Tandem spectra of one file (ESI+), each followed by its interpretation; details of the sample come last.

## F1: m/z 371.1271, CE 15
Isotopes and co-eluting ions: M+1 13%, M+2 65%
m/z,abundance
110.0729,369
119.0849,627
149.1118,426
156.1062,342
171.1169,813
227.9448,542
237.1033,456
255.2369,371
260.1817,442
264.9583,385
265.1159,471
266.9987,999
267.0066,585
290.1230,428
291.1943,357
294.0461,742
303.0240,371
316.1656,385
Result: Ion formula probably C19H20ClN4O2+. This ion alone may not settle the call. Much of the strong signal is not assigned to this ion. Elutes at 12.4 min.

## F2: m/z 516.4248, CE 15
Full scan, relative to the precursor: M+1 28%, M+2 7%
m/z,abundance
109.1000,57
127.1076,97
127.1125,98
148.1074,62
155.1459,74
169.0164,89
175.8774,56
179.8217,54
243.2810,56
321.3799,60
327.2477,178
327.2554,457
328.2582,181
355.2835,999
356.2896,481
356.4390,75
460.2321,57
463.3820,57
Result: Ion formula probably C29H58NO6+. Elutes at 12.6 min.
Peak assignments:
m/z 463.3820 C29H51O4+
m/z 355.2835 C21H39O4+
m/z 327.2554 C19H35O4+
m/z 127.1125 C8H15O+
m/z 109.1000 C8H13+

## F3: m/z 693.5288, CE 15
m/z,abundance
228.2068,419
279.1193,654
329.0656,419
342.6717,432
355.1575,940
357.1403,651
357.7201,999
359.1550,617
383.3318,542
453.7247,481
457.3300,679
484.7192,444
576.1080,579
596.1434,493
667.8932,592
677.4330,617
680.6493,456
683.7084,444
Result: Reads as multiply charged ion. This ion alone may not settle the call. The spectrum may be mixed. Elutes at 12.6 min.

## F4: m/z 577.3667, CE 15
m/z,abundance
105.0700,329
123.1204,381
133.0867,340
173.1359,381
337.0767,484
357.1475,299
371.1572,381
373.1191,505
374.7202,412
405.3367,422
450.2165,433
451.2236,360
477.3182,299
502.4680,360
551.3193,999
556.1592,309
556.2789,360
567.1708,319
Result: Fragments with one fitting formula: 105.0700 C8H9+. The spectrum may be mixed. Elutes at 13.1 min.

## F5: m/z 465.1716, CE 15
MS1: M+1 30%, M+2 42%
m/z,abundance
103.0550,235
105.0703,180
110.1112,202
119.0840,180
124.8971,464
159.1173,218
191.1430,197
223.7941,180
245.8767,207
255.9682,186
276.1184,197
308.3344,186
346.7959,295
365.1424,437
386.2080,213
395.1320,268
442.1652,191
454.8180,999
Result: Fragments with one fitting formula: 159.1173 C12H15+, 105.0703 C8H9+, 103.0550 C8H7+. Elutes at 13.5 min.

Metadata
Mass spectrometer: Waters SYNAPT G2-S
